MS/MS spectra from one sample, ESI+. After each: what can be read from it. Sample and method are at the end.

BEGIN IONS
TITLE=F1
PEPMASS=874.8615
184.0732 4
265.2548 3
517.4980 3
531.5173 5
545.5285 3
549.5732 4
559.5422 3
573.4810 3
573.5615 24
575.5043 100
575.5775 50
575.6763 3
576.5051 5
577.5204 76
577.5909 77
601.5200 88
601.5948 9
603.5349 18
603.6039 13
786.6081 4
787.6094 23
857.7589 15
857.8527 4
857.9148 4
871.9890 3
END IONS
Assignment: Ion formula probably C57H112NO4+. Another ion of the same compound would help confirm this. It comes off at 11.5 min.

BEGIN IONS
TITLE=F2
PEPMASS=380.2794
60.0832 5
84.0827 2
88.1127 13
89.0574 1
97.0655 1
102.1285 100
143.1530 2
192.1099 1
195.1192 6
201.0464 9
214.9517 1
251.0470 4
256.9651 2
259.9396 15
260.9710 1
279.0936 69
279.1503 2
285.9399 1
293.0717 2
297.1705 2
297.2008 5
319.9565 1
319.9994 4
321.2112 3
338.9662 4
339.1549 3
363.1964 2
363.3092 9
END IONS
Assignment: By mass alone: 102.1285 C6H16N+, 88.1127 C5H14N+. No confident formula. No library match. It comes off at 12.1 min.

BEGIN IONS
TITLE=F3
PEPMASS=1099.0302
575.5040 13
601.5178 1
603.5325 2
797.7404 1 C53H97O4+
799.7521 6 C53H99O4+
801.7691 13 C53H101O4+
825.7709 14 C55H101O4+
827.7858 4 C55H103O4+
1082.0096 3 C71H133O6+
1082.1478 1
1099.0352 100 precursor
END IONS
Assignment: Ion formula probably C71H136NO6+. It comes off at 12.6 min.

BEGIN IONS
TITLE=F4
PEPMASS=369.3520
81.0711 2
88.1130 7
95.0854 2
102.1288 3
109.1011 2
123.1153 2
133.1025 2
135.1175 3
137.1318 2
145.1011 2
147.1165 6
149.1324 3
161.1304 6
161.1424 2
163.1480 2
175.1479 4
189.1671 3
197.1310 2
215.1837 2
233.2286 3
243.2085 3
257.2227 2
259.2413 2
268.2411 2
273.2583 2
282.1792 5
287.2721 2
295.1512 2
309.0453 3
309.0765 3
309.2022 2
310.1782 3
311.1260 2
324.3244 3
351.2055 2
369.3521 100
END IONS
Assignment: Ion formula probably C27H45+. Possibly formed in the source. It comes off at 12.8 min.

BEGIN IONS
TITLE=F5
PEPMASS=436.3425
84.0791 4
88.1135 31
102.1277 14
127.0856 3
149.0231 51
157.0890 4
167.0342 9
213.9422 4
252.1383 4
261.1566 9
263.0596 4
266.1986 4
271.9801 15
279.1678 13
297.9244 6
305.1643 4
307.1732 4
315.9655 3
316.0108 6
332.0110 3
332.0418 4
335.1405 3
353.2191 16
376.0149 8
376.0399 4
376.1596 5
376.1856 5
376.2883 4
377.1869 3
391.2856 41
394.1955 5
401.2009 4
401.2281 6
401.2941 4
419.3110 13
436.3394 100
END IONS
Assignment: Neutral losses: C2H7N to 391.2856. By mass alone: 102.1277 C6H16N+. No confident formula. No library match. It comes off at 12.8 min.

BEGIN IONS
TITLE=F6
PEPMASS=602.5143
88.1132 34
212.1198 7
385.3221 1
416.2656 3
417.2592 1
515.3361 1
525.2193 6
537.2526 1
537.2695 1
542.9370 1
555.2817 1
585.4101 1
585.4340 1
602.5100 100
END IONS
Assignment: By mass alone: 88.1132 C5H14N+. Formula candidates: C38H68NO4+, score 0.19. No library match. It comes off at 13.4 min.

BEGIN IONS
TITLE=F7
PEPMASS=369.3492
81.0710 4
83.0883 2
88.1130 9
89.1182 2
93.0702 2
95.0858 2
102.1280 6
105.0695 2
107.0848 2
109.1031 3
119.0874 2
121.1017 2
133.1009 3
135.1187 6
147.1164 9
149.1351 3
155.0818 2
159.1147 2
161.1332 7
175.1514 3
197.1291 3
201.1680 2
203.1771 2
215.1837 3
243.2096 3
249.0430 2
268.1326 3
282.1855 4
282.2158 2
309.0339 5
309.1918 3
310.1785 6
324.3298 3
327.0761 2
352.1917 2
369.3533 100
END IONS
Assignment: Ion formula probably C27H45+. A better scan would help confirm this. It comes off at 13.9 min.

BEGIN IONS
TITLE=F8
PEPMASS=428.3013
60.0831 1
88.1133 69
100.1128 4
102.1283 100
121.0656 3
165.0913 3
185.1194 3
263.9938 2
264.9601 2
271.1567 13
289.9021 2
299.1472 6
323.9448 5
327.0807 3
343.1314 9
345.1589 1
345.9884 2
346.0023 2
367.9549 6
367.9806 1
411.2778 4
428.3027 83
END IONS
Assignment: By mass alone: 102.1283 C6H16N+, 88.1133 C5H14N+. Formula candidates: C23H42NO6+, score 0.65. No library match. It comes off at 14.2 min.

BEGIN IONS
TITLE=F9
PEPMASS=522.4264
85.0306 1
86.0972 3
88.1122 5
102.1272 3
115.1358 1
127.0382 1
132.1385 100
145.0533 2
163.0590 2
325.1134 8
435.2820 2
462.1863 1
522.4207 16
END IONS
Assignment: By mass alone: 132.1385 C7H18NO+. Formula candidates: C30H56N3O4+, score 0.41. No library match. It comes off at 14.8 min.

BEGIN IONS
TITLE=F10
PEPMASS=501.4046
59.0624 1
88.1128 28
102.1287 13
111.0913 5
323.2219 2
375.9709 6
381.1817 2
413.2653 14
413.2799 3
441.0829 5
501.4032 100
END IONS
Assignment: By mass alone: 111.0913 C6H11N2+, 102.1287 C6H16N+, 88.1128 C5H14N+. No confident formula. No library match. It comes off at 15.6 min.

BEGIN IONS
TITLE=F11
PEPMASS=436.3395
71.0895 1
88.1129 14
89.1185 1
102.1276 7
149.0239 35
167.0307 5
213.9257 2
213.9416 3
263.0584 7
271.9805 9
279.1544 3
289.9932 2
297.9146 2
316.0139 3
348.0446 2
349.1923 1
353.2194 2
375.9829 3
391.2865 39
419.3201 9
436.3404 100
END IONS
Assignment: By mass alone: 102.1276 C6H16N+, 88.1129 C5H14N+. No confident formula. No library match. It comes off at 16.0 min.

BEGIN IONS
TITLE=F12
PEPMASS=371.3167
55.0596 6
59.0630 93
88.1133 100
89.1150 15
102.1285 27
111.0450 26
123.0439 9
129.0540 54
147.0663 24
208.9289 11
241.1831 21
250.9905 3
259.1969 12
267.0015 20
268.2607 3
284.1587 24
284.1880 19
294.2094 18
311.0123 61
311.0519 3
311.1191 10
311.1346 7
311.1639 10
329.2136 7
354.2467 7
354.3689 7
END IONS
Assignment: By mass alone: 111.0450 C6H7O2+, 102.1285 C6H16N+, 88.1133 C5H14N+. No confident formula. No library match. It comes off at 16.1 min.

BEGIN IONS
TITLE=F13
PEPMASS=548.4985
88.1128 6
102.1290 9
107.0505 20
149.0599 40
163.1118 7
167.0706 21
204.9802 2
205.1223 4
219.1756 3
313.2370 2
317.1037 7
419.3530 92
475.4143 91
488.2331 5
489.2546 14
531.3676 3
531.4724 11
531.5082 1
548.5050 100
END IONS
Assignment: Neutral losses: NH3 to 531.4724. By mass alone: 102.1290 C6H16N+, 88.1128 C5H14N+. No confident formula. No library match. It comes off at 17.5 min.

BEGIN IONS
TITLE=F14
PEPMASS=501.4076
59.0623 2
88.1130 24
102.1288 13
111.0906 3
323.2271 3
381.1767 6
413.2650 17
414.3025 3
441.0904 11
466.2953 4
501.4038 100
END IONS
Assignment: By mass alone: 102.1288 C6H16N+, 88.1130 C5H14N+. No confident formula. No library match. It comes off at 17.6 min.

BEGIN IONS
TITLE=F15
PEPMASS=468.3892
59.0639 1
85.1016 1
87.0428 1
88.1124 7
89.0613 5
100.1149 1
102.1278 5
133.0857 9
133.9804 1
177.1137 4
195.1271 5 C11H17NO2+•
239.1453 1
260.0000 1
263.0153 3
283.1740 38 C12H27O7+
321.9647 2
328.1469 2
348.0752 2
364.0331 2
367.1855 1
381.2126 6
381.2425 3
385.2010 2
392.3064 1
408.0271 2
408.0672 2
408.1462 1
408.1956 5
433.0868 2
433.3277 4
451.2749 4
451.3363 1
451.3640 10 C24H51O7+
451.3943 3
451.4317 3
468.3891 100 precursor
END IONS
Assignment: Ion formula probably C24H54NO7+. This spectrum alone may not be enough to confirm it. It comes off at 17.6 min.
Ranked candidates for C24H50O7 [M+NH4]+: CCCCCCCCCCOCC(C)OCC(C)OCCOCCOCCOCCO (in silico) (0.11); something else (0.89)

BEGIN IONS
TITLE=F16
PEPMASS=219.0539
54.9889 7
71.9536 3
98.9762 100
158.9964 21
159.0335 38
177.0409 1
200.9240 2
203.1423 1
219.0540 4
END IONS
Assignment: Likely metal adduct ion. It comes off at 17.7 min.

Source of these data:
Source: Mus musculus
Genotype: db/m
Enos background: +/+
Health: control
Material: plasma
Title: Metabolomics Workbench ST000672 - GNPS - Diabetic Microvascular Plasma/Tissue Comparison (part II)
